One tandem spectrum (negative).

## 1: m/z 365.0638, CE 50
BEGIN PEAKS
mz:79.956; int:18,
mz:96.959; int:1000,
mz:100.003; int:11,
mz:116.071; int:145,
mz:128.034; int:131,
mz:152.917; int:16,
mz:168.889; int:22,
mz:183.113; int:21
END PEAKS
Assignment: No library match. Ranked ion formulas (unconfirmed): C16H17N2O4S2- (score 0.55, explains 89%). If right, neutral C16H18N2O4S2, [M-H]-. Under C16H17N2O4S2-: fragment formulas: 128.034 C5H6NO3-, 116.071 C5H10NO2-, 96.959 HO4S-.

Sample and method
Source given for the study: Homo sapiens
Study: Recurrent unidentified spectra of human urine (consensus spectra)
